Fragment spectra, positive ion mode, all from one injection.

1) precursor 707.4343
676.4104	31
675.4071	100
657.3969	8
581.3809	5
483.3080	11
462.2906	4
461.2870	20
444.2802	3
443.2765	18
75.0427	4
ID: [M+Na]+ of C37H64O11; a weak lead is CCC1(C2OC(C3OC(CO)(OC)C(C)CC3C)CC2C)CCC(C2(C)CCC3(CC(O)C(C)C(C(C)C(OC)C(C)C(=O)O)O3)O2)O1 or something close to it. Likely class: Fatty Acyls. (p = 0.52). RT = 651 s.
Candidates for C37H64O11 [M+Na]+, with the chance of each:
- CCC1(C2OC(C3OC(CO)(OC)C(C)CC3C)CC2C)CCC(C2(C)CCC3(CC(O)C(C)C(C(C)C(OC)C(C)C(=O)O)O3)O2)O1 0.19
- CCC1(C2OC(C3OC(O)(CO)C(C)CC3C)CC2C)CCC(C2(C)CCC3(CC(O)C(C)C(C(C)C(OC)C(C)C(=O)OC)O3)O2)O1 0.16
- Kijimicin, CCC(O)C1(C)CC(C)C(O)(C2CC(C)C(C3(C)CCC(C4CCC5(O4)OC(C(C)C(OC)C(C)C(=O)O)C(C)C(OC)C5C)O3)O2)O1 0.07
- CCC1(C2CCC(CC)(C3OC(C4OC(O)(CO)C(C)CC4C)CC3C)O2)CCC2(CC(O)C(C)C(C(C)C(OC)C(C)C(=O)O)O2)O1 0.04
- not listed 0.54
Peak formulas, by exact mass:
- 675.4071 C36H60NaO10+ (CH4O lost)
- 483.3080 C28H44NaO5+
- 461.2870 C25H42NaO6+
- 443.2765 C25H40NaO5+

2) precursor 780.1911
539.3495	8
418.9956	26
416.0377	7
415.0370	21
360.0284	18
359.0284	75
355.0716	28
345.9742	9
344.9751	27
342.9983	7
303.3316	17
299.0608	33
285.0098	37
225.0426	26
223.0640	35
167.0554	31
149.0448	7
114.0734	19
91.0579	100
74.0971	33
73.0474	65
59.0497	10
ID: Reads as siloxane background ion. (p = 0.95). RT = 657 s

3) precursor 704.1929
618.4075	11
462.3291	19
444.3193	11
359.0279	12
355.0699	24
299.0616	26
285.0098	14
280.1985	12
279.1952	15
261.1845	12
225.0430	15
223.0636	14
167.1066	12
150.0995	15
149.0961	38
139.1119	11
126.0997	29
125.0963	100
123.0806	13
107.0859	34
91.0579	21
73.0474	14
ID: Fragments with one fitting formula: 149.0961 C10H13O+, 139.1119 C9H15O+, 125.0963 C8H13O+, 123.0806 C8H11O+, 107.0859 C8H11+. RT = 657 s

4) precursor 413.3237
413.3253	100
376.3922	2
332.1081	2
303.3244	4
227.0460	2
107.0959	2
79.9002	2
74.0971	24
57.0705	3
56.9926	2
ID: The ion is C22H46NaO5+. This ion alone may not settle the call. RT = 659 s

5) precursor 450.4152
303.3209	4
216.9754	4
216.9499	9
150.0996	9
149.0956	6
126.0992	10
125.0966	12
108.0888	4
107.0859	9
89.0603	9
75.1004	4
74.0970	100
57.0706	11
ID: Fragments with one fitting formula: 125.0966 C8H13O+, 107.0859 C8H11+, 89.0603 C4H9O2+, 74.0970 C4H12N+. RT = 662 s

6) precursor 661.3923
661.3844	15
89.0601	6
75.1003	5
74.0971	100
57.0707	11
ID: The ion is C35H58NaO10+. This ion alone may not settle the call. Some main peaks are unassigned, so the spectrum may be mixed. RT = 664 s

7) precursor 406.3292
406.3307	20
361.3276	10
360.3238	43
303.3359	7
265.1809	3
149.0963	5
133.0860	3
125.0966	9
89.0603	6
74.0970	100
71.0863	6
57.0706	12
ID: Tentative composition C23H45NNaO3+. (p = 0.53). RT = 667 s.
Peak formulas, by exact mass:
- 406.3307 C23H45NNaO3+ precursor
- 360.3238 C22H43NNaO+ (CH2O2 lost)
- 149.0963 C10H13O+
- 125.0966 C8H13O+
- 74.0970 C4H12N+
- 71.0863 C5H11+
- 57.0706 C4H9+

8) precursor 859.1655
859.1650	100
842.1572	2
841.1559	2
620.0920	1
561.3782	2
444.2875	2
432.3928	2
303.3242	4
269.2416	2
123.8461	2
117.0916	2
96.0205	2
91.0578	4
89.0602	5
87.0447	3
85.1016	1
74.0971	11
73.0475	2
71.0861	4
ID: Mass differences fit H2O to 841.1559. Fragments with one fitting formula: 117.0916 C6H13O2+, 89.0602 C4H9O2+, 87.0447 C4H7O2+, 85.1016 C6H13+, 71.0861 C5H11+. RT = 667 s

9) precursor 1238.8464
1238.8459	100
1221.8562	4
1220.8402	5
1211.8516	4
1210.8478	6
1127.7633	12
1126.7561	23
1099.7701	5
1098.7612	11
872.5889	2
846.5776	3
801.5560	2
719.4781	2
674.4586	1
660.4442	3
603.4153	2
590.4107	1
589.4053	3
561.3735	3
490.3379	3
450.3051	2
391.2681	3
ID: [M+Na]+ of C63H113N11O12; a weak lead is CC=CCC(C)C(O)C1C(=O)NC(CC)C(=O)N(C)CC(=O)N(C)C(CC(C)CC)C(=O)NC(C(C)C)C(=O)N(C)C(CC(C)C)C(=O)NC(C)C(=O)NC(C)C(=O)N(C)C(CC(C)C)C(=O)N(C)C(CC(C)C)C(=O)N(C)C(C(C)C)C(=O)N1C or something close to it. Likely class: Peptidomimetics. A better scan would help confirm this. (p = 0.52). RT = 669 s.
Candidates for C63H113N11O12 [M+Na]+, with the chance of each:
- Alisporivir, CC=CCC(C)C(O)C1C(=O)NC(CC)C(=O)N(C)C(C)C(=O)N(CC)C(C(C)C)C(=O)NC(C(C)C)C(=O)N(C)C(CC(C)C)C(=O)NC(C)C(=O)NC(C)C(=O)N(C)C(CC(C)C)C(=O)N(C)C(CC(C)C)C(=O)N(C)C(C(C)C)C(=O)N1C 0.20
- CC=CCC(C)C(O)C1C(=O)NC(CC)C(=O)N(C)C(C)C(=O)N(C)C(CC(C)C)C(=O)NC(C(C)C)C(=O)N(C)C(CC(C)C)C(=O)NC(C)C(=O)NC(C)C(=O)N(C)C(CC(C)C)C(=O)N(C)C(CC(C)C)C(=O)N(C)C(C(C)C)C(=O)N1C 0.16
- CC=CCC(C)C(O)C1C(=O)NC(CC)C(=O)N(C)CC(=O)N(C)C(CC(C)CC)C(=O)NC(C(C)C)C(=O)N(C)C(CC(C)C)C(=O)NC(C)C(=O)NC(C)C(=O)N(C)C(CC(C)C)C(=O)N(C)C(CC(C)C)C(=O)N(C)C(C(C)C)C(=O)N1C 0.08
- CC=CCC(C)C(O)C1C(=O)NC(CC)C(=O)N(C)CC(=O)N(C)C(CCC(C)C)C(=O)NC(C(C)C)C(=O)N(C)C(CC(C)C)C(=O)NC(C)C(=O)NC(C)C(=O)N(C)C(CC(C)C)C(=O)N(C)C(CC(C)C)C(=O)N(C)C(C(C)C)C(=O)N1C 0.06
- CC=CCC(C)C(O)C1C(=O)NC(CC)C(=O)N(C)CC(=O)N(C)C(CC(C)C)C(=O)NC(C(C)C)C(=O)N(C)C(CC(C)C)C(=O)NC(C)C(=O)N(C)C(C)C(=O)N(C)C(CC(C)C)C(=O)N(C)C(CC(C)C)C(=O)N(C)C(C(C)C)C(=O)N1C 0.06
- not listed 0.44
Peak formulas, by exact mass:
- 1238.8459 C63H113N11NaO12+ precursor
- 1220.8402 C63H111N11NaO11+ (H2O lost)
- 1126.7561 C56H101N11NaO11+
- 1099.7701 C55H102N11NaO10+•
- 1098.7612 C55H101N11NaO10+

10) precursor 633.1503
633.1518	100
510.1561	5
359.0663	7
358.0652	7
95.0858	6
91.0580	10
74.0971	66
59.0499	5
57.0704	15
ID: Fragments with one fitting formula: 95.0858 C7H11+, 57.0704 C4H9+. RT = 670 s

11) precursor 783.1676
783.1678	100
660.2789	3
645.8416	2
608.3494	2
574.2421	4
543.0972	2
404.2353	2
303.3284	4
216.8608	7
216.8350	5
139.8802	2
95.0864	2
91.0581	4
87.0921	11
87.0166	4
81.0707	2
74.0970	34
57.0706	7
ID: Fragments with one fitting formula: 87.0921 C4H11N2+, 74.0970 C4H12N+. RT = 672 s

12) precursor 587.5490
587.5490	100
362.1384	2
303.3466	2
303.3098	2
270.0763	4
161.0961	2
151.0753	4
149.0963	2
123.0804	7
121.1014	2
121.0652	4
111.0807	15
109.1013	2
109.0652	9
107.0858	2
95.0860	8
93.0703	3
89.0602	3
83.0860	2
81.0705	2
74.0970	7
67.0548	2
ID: Fragments with one fitting formula: 161.0961 C11H13O+, 149.0963 C10H13O+, 123.0804 C8H11O+, 121.1014 C9H13+, 121.0652 C8H9O+, 111.0807 C7H11O+, 109.1013 C8H13+, 109.0652 C7H9O+, 107.0858 C8H11+, 95.0860 C7H11+, 93.0703 C7H9+, 89.0602 C4H9O2+, 83.0860 C6H11+, 74.0970 C4H12N+, 67.0548 C5H7+. RT = 672 s

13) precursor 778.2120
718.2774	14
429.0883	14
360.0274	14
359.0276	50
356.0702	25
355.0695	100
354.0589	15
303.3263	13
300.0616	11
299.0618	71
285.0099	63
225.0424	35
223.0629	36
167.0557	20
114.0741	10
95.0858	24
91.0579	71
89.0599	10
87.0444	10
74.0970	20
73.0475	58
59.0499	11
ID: Reads as siloxane background ion. (p = 0.95). RT = 674 s

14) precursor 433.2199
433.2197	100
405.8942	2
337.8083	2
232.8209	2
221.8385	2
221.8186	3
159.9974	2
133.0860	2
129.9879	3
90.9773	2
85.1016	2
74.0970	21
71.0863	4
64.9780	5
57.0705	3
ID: Fragments with one fitting formula: 133.0860 C6H13O3+, 85.1016 C6H13+, 74.0970 C4H12N+. RT = 677 s

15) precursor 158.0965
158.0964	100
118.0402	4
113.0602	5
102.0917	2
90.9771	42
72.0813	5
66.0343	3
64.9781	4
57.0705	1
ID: Tentative composition C11H12N+. May be an in-source fragment. RT = 677 s

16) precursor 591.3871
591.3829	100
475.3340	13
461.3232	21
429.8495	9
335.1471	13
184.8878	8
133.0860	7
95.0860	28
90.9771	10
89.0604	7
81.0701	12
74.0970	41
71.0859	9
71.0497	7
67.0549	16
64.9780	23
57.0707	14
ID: Fragments with one fitting formula: 133.0860 C6H13O3+, 95.0860 C7H11+, 81.0701 C6H9+, 74.0970 C4H12N+, 71.0859 C5H11+, 71.0497 C4H7O+. RT = 679 s

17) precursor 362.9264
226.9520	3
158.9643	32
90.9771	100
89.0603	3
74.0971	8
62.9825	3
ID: Likely salt cluster ion: C5H5O10Na6+. (p = 0.94). RT = 680 s

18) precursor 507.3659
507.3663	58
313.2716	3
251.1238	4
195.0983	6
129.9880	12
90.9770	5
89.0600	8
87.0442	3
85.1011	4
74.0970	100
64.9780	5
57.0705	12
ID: Tentative composition C28H52NaO6+. This spectrum alone may not be enough to confirm it. Some main peaks are unassigned, so the spectrum may be mixed. RT = 680 s

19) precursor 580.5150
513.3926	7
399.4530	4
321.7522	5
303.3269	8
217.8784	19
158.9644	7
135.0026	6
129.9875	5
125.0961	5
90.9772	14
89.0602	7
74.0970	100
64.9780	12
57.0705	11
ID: Fragments with one fitting formula: 89.0602 C4H9O2+, 74.0970 C4H12N+. RT = 684 s

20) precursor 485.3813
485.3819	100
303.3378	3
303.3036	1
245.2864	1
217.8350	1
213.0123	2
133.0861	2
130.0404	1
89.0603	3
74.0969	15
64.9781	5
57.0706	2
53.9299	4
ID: The ion is C26H54NaO6+. This ion alone may not settle the call. RT = 684 s

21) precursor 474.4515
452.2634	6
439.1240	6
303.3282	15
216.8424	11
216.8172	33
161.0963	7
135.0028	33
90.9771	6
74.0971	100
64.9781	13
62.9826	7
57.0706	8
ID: Tentative composition C28H60NO4+. RT = 687 s

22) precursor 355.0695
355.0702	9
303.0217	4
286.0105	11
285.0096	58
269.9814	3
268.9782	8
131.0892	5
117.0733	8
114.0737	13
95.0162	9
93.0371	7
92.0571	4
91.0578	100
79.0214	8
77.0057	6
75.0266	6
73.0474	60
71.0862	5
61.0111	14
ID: Reads as siloxane background ion. (p = 0.95). RT = 689 s

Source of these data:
Acquired on: Q Exactive HF
Preparation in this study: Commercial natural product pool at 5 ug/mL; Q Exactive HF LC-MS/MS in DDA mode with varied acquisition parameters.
Dose: 5 ug/mL
Method: DDA, isolation window setting 3
Material: commercial natural products pool
Dataset: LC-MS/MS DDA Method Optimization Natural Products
